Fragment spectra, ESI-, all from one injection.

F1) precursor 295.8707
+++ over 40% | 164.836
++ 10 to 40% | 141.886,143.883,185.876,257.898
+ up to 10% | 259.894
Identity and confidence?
Reads as inorganic or metal-containing ion. Confidence 0.65.

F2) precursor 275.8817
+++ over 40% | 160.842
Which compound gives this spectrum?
Reads as inorganic or metal-containing ion. Confidence 0.65.

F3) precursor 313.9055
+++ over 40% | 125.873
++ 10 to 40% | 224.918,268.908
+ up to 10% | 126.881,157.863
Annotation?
Reads as inorganic or metal-containing ion. Confidence 0.65.

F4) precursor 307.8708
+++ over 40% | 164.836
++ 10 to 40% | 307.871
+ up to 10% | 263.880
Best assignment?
Reads as inorganic or metal-containing ion. Confidence 0.65.

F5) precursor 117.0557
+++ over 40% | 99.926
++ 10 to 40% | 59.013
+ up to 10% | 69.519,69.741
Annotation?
Ion formula C5H9O3-; adduct and structure open.

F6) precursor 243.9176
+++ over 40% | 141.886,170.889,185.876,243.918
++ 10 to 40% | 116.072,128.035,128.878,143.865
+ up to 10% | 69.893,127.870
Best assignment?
Reads as inorganic or metal-containing ion. Confidence 0.65.

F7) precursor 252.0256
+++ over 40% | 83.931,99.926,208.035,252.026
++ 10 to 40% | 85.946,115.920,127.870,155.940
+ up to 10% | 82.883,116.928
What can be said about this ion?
Reads as inorganic or metal-containing ion. Confidence 0.65.

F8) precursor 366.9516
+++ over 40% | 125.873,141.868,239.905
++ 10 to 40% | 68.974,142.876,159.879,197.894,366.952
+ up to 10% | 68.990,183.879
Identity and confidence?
Reads as inorganic or metal-containing ion. Confidence 0.80.

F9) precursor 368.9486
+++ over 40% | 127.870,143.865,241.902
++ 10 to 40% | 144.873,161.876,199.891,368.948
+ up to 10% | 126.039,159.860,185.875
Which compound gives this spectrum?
Reads as inorganic or metal-containing ion. Confidence 0.65.

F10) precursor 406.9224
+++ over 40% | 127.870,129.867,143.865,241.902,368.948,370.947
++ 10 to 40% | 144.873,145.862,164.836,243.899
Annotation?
Reads as inorganic or metal-containing ion. Confidence 0.65.

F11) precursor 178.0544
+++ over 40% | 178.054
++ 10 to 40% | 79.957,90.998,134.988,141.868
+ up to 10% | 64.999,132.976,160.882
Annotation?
Ion formula probably C6H12NO3S-.

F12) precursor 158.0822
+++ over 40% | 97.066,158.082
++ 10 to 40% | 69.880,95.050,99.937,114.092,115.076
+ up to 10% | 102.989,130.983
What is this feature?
Ion formula probably C7H12NO3-. This spectrum alone may not be enough to confirm it. Confidence 0.84.
Peak formulas, by exact mass: m/z 95.050 C6H7O- (loss of CH5NO2); m/z 97.066 C6H9O- (loss of CH3NO2); m/z 114.092 C6H12NO- (loss of CO2); m/z 115.076 C6H11O2- (loss of HNCO); m/z 158.082 C7H12NO3- (precursor)
Chance of each structure for C7H13NO3 [M-H]-: 2-methylbutyrylglycine, CCC(C)C(=O)NCC(=O)O: 0.22; 3-amino-5-methyl-2-oxohexanoic acid, CC(C)CC(N)C(=O)C(=O)O: 0.08; 2-formamido-3-methylpentanoic acid, CCC(C)C(NC=O)C(=O)O: 0.06; 2-formamido-4-methylpentanoic acid, CC(C)CC(NC=O)C(=O)O: 0.06; other: 0.58

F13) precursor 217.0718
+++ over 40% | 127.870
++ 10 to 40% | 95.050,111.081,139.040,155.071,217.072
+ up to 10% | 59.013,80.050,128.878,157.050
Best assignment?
Likely formula C9H14O6 ([M-H]-, ion C9H13O6-). Much of the strong signal is not assigned to this ion.

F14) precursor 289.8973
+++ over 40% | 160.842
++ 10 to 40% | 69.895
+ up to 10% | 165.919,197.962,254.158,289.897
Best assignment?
Reads as inorganic or metal-containing ion. Confidence 0.65.

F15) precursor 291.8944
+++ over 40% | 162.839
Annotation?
Reads as inorganic or metal-containing ion. Confidence 0.65.
